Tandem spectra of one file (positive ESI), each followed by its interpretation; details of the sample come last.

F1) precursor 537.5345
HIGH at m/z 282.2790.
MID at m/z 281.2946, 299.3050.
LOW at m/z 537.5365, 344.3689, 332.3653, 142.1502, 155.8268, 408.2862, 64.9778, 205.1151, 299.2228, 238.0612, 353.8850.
Likely N-[2-(hexadecanoylamino)ethyl]hexadecanamide, CCCCCCCCCCCCCCCC(=O)NCCNC(=O)CCCCCCCCCCCCCCC or a close isomer (C34H68N2O2, [M+H]+). Likely class: Fatty Acyls. Confidence 0.71. RT 9.7 min.
Possible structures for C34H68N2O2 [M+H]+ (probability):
N-[2-(hexadecanoylamino)ethyl]hexadecanamide, CCCCCCCCCCCCCCCC(=O)NCCNC(=O)CCCCCCCCCCCCCCC (0.71)
2-hexyl-N-[2-(2-hexyldecanoylamino)ethyl]decanamide, CCCCCCCCC(CCCCCC)C(=O)NCCNC(=O)C(CCCCCC)CCCCCCCC (0.04)
other (0.25)
Fragment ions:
537.5365: precursor
299.3050: C18H39N2O+
282.2790: C18H36NO+
281.2946: C18H37N2+

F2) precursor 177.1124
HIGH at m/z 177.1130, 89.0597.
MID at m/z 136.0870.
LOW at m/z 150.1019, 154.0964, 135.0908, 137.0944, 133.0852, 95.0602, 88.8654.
Tentative composition C9H13N4+. RT 10.2 min.

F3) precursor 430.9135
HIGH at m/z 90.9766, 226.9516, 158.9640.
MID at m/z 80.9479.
Reads as salt cluster ion (C6H6O12Na7+). Confidence 0.84. RT 10.2 min.

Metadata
Organism: Homo sapiens
Acquired on: Q Exactive
Preparation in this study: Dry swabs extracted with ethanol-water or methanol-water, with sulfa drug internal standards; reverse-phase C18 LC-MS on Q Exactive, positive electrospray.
Clinical group: Staphylococcus aureus device infection
Time: day 24
Method: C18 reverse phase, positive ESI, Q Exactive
Extract: ethanol-water (1:1)
Material: nasal cavity swab
Treatment: bacteriophage therapy with antibiotics
Dataset: Bacteriophage
Accession: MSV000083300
